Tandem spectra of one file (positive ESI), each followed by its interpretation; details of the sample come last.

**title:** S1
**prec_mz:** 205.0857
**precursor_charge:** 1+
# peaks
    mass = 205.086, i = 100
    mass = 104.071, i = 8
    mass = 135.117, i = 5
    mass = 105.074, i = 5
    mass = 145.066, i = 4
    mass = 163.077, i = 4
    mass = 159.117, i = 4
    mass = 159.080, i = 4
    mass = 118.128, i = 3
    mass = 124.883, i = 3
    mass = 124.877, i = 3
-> Best ion formula, uncertain: C12H13O3+. This scan alone may not settle the call. RT = 584 s

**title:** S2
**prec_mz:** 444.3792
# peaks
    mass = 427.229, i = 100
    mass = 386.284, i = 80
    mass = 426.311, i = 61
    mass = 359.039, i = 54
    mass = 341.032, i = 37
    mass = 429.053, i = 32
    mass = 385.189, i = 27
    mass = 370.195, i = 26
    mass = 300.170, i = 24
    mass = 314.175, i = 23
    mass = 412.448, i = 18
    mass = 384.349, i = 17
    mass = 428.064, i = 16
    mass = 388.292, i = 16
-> Likely siloxane background ion. This scan alone may not settle the call. Confidence 0.93. RT = 588 s

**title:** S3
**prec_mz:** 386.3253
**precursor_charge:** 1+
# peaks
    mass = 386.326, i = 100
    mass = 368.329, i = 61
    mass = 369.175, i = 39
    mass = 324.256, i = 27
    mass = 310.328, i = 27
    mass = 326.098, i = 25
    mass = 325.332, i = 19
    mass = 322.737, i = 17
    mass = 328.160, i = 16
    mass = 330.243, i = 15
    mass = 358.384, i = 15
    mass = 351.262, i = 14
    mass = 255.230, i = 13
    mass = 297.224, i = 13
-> Best ion formula, uncertain: C22H44NO4+. RT = 589 s

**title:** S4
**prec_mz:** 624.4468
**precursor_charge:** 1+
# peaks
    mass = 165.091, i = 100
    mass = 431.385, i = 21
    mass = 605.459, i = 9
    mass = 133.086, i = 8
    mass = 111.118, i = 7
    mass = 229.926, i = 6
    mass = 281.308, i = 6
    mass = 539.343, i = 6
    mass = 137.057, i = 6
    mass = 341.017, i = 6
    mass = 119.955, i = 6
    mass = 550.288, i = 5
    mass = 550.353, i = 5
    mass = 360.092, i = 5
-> C35H62NO8+; most likely C35H58O8 as [M+NH4]+. No structure assigned. Likely class: Prenol lipids. This scan alone may not settle the call. Confidence 0.76. RT = 589 s.
Ranked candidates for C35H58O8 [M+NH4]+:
11% Cc1c(C)c2c(c(C)c1OC1OC(C(=O)O)C(O)C(O)C1O)CCC(C)(CCCC(C)CCCC(C)CCCC(C)C)O2 (in silico)
89% something else
Peak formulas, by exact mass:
111.118 = C8H15+
165.091 = C10H13O2+

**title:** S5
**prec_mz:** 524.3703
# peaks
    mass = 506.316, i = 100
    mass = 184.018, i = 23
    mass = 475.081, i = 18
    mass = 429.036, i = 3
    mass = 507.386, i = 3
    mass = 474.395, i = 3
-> Best ion formula, uncertain: C26H55NO7P+. This scan alone may not settle the call. Much of the strong signal is not assigned to this ion. RT = 597 s

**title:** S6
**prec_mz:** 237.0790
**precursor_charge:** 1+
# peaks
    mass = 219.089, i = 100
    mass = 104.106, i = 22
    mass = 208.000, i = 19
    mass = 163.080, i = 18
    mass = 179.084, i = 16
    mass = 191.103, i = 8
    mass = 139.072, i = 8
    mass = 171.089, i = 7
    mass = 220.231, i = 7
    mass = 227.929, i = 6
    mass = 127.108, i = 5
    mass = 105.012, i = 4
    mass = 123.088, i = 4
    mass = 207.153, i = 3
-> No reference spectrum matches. No formula scored well. Neutral losses: C2H2O3 to 163.080. RT = 600 s

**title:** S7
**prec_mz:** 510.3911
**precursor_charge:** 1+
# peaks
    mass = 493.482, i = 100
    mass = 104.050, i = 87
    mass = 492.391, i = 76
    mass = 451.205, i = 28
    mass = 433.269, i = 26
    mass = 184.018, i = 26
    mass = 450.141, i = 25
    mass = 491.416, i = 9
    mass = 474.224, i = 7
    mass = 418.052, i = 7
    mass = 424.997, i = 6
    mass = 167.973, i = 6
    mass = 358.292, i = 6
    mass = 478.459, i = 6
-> Best ion formula, uncertain: C26H57NO6P+. This scan alone may not settle the call. Much of the strong signal is not assigned to this ion. RT = 601 s

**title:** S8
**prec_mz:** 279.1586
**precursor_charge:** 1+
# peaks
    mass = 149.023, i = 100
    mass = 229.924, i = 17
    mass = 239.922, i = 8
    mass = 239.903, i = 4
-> C16H23O4+; most likely C16H22O4 as [M+H]+. No structure assigned. Likely class: Benzene and substituted derivatives. This scan alone may not settle the call. Confidence 0.79. RT = 602 s.
Ranked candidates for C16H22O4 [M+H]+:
29% Dibutyl phthalate, CCCCOC(=O)c1ccccc1C(=O)OCCCC
6% Octyl hydrogen phthalate, CCCCCCCCOC(=O)c1ccccc1C(=O)O
5% Diisobutyl phthalate, CC(C)COC(=O)c1ccccc1C(=O)OCC(C)C
60% something else
Peak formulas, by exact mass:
149.023 = C8H5O3+

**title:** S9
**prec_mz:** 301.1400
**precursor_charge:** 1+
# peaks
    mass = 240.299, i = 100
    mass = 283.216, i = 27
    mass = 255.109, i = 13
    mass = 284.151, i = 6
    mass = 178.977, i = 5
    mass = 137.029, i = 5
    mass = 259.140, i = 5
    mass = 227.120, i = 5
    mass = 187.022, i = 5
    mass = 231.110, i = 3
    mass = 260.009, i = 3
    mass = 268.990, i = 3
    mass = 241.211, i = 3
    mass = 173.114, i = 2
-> Best ion formula, uncertain: C16H22NaO4+. This scan alone may not settle the call. Much of the strong signal is not assigned to this ion. RT = 604 s

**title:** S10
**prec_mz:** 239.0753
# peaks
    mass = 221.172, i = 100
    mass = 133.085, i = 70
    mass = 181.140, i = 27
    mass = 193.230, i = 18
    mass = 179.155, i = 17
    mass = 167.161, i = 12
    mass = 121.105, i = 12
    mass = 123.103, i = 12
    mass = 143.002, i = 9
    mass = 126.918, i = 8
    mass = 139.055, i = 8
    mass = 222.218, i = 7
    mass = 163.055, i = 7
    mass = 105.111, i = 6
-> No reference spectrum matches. No formula scored well. RT = 604 s

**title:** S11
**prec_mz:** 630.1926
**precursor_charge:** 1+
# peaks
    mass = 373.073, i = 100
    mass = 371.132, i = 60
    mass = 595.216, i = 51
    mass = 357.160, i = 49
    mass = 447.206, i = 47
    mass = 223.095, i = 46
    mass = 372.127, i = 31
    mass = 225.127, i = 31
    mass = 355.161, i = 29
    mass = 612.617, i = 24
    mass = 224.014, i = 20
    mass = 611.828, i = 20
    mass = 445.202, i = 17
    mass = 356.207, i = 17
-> Best ion formula, uncertain: C29H37BrN5O6+. This scan alone may not settle the call. Confidence 0.63. RT = 606 s.
Peak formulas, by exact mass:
223.095 = C10H13N3O3+•
225.127 = C16H17O+
357.160 = C23H21N2O2+
371.132 = C17H28BrN2O2+
372.127 = C16H27BrN3O2+
373.073 = C10H22BrN4O6+
447.206 = C28H25N5O+•

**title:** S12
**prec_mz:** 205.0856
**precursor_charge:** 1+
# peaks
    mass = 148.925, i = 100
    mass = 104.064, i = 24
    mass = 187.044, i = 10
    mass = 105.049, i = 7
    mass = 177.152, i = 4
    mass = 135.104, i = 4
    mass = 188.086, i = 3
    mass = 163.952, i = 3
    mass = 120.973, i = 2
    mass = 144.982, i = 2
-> Best ion formula, uncertain: C12H13O3+. This scan alone may not settle the call. Much of the strong signal is not assigned to this ion. RT = 611 s

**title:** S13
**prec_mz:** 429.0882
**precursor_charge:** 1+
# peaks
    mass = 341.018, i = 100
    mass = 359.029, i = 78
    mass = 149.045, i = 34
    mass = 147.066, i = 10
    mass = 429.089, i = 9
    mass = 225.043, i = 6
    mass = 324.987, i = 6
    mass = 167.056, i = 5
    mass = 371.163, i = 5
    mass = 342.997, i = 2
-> Likely siloxane background ion. Confidence 0.95. RT = 611 s

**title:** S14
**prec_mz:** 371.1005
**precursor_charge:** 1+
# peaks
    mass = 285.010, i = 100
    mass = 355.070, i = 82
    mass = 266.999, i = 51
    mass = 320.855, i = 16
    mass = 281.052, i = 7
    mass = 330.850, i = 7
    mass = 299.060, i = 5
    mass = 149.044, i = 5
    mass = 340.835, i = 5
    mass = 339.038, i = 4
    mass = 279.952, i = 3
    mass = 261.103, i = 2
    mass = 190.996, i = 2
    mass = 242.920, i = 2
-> Likely siloxane background ion. This scan alone may not settle the call. Confidence 0.93. RT = 612 s

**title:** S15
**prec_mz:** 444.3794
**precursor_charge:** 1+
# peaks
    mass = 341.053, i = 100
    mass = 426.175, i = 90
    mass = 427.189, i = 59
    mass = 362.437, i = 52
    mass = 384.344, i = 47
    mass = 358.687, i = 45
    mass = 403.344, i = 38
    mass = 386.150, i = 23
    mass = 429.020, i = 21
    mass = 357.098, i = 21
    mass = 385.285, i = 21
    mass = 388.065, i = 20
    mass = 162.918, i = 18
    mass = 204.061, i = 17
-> Likely siloxane background ion. This scan alone may not settle the call. Confidence 0.93. RT = 621 s

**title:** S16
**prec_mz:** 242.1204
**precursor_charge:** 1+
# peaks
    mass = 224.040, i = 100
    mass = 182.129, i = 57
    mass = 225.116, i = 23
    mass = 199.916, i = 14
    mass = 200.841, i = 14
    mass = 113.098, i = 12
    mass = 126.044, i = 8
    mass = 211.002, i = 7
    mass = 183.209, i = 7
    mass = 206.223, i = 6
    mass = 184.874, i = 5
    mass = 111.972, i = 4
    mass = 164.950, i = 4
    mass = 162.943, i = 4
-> Best ion formula, uncertain: C12H20NO2S+. This scan alone may not settle the call. Much of the strong signal is not assigned to this ion. RT = 625 s

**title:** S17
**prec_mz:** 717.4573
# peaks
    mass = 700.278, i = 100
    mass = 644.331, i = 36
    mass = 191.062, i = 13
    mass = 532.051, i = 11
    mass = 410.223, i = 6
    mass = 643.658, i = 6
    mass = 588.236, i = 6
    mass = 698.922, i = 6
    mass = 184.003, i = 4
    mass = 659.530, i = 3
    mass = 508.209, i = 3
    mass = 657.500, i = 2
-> Best ion formula, uncertain: C42H61N4O6+. This scan alone may not settle the call. Much of the strong signal is not assigned to this ion. RT = 631 s

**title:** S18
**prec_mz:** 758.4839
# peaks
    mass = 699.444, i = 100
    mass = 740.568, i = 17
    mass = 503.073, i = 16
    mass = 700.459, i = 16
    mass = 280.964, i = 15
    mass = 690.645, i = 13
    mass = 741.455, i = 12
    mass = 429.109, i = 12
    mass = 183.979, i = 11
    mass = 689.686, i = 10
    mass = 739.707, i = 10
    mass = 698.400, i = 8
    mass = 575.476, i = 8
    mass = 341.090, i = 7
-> Best ion formula, uncertain: C44H64N5O6+. This ion alone may not settle the call. RT = 634 s

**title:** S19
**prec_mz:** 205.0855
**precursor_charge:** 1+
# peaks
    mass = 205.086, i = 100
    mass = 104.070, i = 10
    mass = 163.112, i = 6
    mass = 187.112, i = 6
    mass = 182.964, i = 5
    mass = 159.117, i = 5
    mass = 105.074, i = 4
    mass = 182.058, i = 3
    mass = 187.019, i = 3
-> Best ion formula, uncertain: C12H13O3+. This scan alone may not settle the call. RT = 635 s

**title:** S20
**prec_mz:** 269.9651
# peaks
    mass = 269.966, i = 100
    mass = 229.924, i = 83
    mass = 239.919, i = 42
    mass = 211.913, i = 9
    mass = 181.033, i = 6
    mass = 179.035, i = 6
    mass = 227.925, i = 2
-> Likely inorganic or metal-containing ion. Confidence 0.80. RT = 645 s

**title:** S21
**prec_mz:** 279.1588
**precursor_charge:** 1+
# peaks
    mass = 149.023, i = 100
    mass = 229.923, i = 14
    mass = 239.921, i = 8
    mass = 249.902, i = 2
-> C16H23O4+; most likely C16H22O4 as [M+H]+. No structure assigned. Likely class: Benzene and substituted derivatives. Confidence 0.92. RT = 652 s.
Ranked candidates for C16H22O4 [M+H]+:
30% Dibutyl phthalate, CCCCOC(=O)c1ccccc1C(=O)OCCCC
8% Diisobutyl phthalate, CC(C)COC(=O)c1ccccc1C(=O)OCC(C)C
5% MEHP, CCCCC(CC)COC(=O)c1ccccc1C(=O)O
5% Octyl hydrogen phthalate, CCCCCCCCOC(=O)c1ccccc1C(=O)O
52% something else
Peak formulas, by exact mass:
149.023 = C8H5O3+

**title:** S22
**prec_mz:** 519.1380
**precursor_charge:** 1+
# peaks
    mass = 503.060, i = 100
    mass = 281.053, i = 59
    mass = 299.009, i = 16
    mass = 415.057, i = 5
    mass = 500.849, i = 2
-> Likely siloxane background ion. This scan alone may not settle the call. Confidence 0.93. RT = 664 s

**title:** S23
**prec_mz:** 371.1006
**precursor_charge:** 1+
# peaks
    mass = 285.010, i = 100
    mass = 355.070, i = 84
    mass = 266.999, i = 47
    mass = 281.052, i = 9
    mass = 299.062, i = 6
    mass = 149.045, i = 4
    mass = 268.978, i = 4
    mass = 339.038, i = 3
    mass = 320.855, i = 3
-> Likely siloxane background ion. This scan alone may not settle the call. Confidence 0.93. RT = 665 s

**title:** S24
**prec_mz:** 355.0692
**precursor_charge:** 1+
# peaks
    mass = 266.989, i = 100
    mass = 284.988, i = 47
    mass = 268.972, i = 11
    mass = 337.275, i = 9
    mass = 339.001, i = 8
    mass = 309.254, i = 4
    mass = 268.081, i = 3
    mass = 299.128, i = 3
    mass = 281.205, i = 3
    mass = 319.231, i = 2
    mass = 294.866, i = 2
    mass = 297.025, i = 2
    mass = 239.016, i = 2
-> Likely siloxane background ion. This scan alone may not settle the call. Confidence 0.93. RT = 666 s

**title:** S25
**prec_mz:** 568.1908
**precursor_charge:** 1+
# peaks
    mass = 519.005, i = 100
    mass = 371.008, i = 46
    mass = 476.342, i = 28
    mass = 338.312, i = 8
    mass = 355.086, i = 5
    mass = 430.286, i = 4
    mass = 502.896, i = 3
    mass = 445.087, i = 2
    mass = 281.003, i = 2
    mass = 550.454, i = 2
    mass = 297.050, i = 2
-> Likely siloxane background ion. This scan alone may not settle the call. Confidence 0.93. RT = 671 s

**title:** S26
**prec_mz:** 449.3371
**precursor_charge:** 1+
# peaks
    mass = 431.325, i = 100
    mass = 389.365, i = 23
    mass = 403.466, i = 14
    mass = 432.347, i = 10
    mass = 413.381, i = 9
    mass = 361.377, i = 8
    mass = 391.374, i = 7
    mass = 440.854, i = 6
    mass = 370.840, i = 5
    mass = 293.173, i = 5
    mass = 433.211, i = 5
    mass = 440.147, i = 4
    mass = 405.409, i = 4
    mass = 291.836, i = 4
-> Best ion formula, uncertain: C26H45N2O4+. Confidence 0.78. RT = 677 s.
Peak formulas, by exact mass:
431.325 = C26H43N2O3+

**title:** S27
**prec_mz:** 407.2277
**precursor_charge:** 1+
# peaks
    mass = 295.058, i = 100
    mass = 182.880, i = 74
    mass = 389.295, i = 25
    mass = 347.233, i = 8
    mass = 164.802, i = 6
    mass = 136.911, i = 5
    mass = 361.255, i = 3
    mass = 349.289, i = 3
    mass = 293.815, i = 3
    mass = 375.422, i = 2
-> Best ion formula, uncertain: C20H39O4S2+. This scan alone may not settle the call. Much of the strong signal is not assigned to this ion. RT = 683 s

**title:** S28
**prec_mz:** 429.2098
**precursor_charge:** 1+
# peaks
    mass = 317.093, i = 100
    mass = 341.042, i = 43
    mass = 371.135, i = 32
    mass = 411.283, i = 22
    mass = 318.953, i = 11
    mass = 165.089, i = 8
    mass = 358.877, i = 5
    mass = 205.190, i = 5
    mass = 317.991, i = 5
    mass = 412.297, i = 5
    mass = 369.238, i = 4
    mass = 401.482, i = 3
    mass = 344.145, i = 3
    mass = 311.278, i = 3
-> Best ion formula, uncertain: C20H38NaO4S2+. This ion alone may not settle the call. Much of the strong signal is not assigned to this ion. RT = 684 s

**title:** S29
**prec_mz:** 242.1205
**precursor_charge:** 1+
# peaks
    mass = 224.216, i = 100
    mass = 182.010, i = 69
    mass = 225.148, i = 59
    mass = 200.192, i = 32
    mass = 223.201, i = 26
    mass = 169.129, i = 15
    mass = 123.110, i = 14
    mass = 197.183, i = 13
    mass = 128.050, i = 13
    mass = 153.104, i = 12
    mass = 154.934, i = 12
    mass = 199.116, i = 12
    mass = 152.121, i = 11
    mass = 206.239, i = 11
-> Best ion formula, uncertain: C12H20NO2S+. This scan alone may not settle the call. Much of the strong signal is not assigned to this ion. RT = 690 s

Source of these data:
Sample origin: Homo sapiens
Instrument: LTQ Velos ETD
Method: LC-MS/MS lipidomics positive mode
Material: blood plasma
Clinical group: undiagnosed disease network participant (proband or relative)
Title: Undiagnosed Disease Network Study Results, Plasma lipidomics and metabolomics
